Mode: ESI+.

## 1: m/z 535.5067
93.0692 <6> = C7H9+
95.0849 <43> = C7H11+
96.0872 <2>
97.0643 <3>
97.1006 <100> = C7H13+
107.0851 <9> = C8H11+
109.1007 <34> = C8H13+
111.1164 <44> = C8H15+
121.1009 <17> = C9H13+
123.1165 <18> = C9H15+
125.1325 <8> = C9H17+
131.1562 <2>
135.1165 <19> = C10H15+
137.1322 <12> = C10H17+
149.1323 <8> = C11H17+
150.0746 <2>
151.1468 <4>
163.1477 <6> = C12H19+
165.1643 <2>
177.1635 <3>
219.2102 <8> = C16H27+
237.2211 <8> = C16H29O+
273.7965 <2>
277.1418 <2>
291.2082 <2>
295.2621 <5> = C19H35O2+
343.1896 <14>
411.2505 <4>
What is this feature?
Tentative composition C35H67O3+. It comes off at 28.2 min.

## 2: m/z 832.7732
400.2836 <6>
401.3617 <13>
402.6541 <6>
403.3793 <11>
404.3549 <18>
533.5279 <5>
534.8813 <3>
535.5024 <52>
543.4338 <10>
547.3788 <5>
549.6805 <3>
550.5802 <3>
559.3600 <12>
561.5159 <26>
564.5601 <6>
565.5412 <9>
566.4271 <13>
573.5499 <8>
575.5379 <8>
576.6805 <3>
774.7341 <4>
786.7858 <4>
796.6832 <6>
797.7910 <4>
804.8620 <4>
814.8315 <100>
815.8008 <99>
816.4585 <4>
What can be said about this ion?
Tentative composition C53H102NO5+. A better scan would help confirm this. It comes off at 28.3 min.

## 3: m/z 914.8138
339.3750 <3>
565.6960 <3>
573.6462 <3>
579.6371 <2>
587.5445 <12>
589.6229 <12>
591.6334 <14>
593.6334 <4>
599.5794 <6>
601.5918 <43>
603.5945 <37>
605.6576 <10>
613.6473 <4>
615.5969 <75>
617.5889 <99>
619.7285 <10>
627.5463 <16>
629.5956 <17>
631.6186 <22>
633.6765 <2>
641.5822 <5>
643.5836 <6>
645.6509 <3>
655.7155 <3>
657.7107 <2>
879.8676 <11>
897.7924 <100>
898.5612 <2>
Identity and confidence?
Composition C58H108NO6+; not identified further. It comes off at 28.3 min.

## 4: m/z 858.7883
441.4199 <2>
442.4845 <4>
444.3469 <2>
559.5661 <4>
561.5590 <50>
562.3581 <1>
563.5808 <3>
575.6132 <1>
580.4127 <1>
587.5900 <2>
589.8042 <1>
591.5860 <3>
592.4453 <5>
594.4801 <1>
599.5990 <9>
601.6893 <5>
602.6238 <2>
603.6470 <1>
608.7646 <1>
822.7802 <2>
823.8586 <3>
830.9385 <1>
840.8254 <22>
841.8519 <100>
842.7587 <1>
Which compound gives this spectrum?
Tentative composition C55H104NO5+. Some main peaks are unassigned, so the spectrum may be mixed. It comes off at 28.3 min.

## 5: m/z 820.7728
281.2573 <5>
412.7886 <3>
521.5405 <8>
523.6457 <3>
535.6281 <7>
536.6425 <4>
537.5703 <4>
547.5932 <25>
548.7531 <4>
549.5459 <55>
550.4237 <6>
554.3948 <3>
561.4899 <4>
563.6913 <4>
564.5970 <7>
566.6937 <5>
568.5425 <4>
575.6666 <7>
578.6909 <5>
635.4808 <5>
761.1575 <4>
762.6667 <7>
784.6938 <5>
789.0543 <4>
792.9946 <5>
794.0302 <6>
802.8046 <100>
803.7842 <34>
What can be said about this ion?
Tentative composition C52H102NO5+. A better scan would help confirm this. It comes off at 28.3 min.

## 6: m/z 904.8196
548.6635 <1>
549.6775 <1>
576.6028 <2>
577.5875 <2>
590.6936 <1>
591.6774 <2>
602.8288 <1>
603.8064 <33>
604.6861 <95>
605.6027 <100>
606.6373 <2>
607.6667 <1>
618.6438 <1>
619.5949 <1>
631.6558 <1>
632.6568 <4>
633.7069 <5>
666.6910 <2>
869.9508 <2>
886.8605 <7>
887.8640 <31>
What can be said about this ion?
Tentative composition C57H108NO6+. The selected precursor is its M+2 isotope peak. It comes off at 28.4 min.

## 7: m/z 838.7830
523.4988 <4>
537.5574 <11> = C36H73O2+
551.5394 <100> = C36H71O3+
552.2189 <3>
564.5188 <1>
565.5838 <50>
578.9647 <2>
579.6004 <40>
593.6314 <2>
820.7891 <4>
821.8428 <1>
Best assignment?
Tentative composition C52H104NO6+. It comes off at 28.4 min.

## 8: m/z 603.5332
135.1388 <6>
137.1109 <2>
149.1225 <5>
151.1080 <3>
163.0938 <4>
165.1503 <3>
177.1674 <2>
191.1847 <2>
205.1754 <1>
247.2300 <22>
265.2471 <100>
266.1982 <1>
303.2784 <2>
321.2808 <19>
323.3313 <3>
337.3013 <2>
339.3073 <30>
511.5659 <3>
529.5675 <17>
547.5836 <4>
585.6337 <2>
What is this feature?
Tentative composition C39H71O4+. Some main peaks are unassigned, so the spectrum may be mixed. It comes off at 28.4 min.

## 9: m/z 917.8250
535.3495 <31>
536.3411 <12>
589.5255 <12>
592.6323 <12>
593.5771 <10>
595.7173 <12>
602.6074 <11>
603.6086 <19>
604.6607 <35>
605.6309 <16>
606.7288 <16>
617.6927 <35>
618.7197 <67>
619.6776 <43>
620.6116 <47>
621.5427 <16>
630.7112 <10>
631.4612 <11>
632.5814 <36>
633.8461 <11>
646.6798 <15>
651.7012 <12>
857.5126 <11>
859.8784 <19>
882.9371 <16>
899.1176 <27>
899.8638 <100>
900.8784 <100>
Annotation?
Composition C57H109N2O6+; not identified further. This ion alone may not settle the call. It comes off at 28.4 min.

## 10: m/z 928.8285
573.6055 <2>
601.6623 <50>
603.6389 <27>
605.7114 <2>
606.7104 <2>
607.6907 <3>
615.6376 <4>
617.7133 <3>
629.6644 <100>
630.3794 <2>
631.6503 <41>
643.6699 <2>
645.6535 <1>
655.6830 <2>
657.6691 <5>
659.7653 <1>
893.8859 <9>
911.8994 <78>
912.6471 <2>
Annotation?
Tentative composition C59H110NO6+. A better scan would help confirm this. It comes off at 28.4 min.

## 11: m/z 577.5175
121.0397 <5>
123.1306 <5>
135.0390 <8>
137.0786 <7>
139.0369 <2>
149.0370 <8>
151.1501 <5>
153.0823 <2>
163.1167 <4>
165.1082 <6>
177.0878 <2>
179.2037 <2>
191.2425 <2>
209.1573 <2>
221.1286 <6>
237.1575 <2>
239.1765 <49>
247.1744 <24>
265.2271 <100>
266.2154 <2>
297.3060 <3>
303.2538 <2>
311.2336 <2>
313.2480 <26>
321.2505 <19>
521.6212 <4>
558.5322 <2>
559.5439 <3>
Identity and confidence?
Composition C37H69O4+; not identified further. A better scan would help confirm this. Some main peaks are unassigned, so the spectrum may be mixed. It comes off at 28.4 min.

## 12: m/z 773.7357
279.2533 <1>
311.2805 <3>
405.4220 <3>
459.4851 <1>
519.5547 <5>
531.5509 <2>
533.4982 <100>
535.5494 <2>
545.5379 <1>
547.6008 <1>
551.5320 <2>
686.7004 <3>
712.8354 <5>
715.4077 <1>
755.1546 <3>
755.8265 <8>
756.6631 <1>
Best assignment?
Tentative composition C51H97O4+. This ion alone may not settle the call. Some main peaks are unassigned, so the spectrum may be mixed. It comes off at 28.5 min.

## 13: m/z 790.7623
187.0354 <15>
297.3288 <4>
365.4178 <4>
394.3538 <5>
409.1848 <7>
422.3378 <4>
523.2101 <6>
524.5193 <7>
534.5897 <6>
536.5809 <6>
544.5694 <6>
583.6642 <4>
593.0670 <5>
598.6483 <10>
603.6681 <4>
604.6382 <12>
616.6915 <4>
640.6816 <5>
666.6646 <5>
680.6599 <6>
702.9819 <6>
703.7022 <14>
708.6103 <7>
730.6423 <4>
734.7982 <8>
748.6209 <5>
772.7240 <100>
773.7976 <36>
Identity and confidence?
Tentative composition C51H100NO4+. A better scan would help confirm this. It comes off at 28.5 min.

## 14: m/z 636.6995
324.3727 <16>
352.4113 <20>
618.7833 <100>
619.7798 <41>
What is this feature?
Reads as inorganic or metal-containing ion. A better scan would help confirm this. It comes off at 28.5 min.

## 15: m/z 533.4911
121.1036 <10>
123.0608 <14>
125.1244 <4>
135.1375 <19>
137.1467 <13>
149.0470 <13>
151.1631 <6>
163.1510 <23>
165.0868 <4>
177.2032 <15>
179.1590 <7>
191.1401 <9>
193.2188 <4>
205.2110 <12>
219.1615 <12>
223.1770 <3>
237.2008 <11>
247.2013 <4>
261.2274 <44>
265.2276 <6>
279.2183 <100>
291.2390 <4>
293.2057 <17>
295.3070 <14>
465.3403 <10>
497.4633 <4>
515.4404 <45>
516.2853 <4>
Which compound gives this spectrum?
Tentative composition C35H65O3+. A better scan would help confirm this. Some main peaks are unassigned, so the spectrum may be mixed. It comes off at 28.5 min.

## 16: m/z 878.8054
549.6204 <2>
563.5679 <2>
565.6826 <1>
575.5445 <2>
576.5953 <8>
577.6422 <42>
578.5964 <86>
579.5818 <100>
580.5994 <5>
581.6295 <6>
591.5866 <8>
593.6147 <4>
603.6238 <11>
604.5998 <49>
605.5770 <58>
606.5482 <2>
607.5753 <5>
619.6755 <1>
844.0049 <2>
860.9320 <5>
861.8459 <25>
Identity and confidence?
Tentative composition C55H106NO6+. The selected precursor is its M+2 isotope peak. It comes off at 28.6 min.

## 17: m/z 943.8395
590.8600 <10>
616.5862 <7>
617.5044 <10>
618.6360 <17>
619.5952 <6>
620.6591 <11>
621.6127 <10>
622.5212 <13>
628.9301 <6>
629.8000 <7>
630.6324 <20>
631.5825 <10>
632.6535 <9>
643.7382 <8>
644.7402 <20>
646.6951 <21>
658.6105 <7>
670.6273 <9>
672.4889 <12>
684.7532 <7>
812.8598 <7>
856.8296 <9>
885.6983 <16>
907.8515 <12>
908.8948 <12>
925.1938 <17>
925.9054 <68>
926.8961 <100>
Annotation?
Tentative composition C59H111N2O6+. This ion alone may not settle the call. It comes off at 28.6 min.

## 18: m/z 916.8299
547.5438 <25> = C37H71O2+
561.5333 <4>
563.5820 <1>
575.6508 <5>
589.5941 <17>
591.6023 <6>
601.6169 <5>
603.6095 <55>
605.6820 <3>
615.6559 <2>
617.6118 <100>
618.4050 <3>
619.6121 <10>
629.6347 <12>
631.6217 <21>
643.6495 <3>
645.6428 <57>
657.6400 <1>
659.6846 <1>
881.8635 <3>
899.8266 <46> = C58H109NO5+•
Which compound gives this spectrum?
Tentative composition C58H110NO6+. It comes off at 28.6 min.

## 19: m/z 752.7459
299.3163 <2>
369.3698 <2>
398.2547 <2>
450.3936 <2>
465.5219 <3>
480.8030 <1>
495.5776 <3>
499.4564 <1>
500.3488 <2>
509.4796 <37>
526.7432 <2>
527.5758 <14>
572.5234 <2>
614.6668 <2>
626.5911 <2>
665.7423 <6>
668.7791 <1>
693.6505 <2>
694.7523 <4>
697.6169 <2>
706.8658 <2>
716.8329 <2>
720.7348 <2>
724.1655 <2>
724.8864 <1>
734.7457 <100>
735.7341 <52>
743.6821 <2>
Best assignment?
Tentative composition C48H98NO4+. It comes off at 28.7 min.

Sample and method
Source given for the study: soil microbial community
Acquired on: LTQ Orbitrap Velos Pro
Time: 30 min after wet-up
Material: arid grassland soil
Method: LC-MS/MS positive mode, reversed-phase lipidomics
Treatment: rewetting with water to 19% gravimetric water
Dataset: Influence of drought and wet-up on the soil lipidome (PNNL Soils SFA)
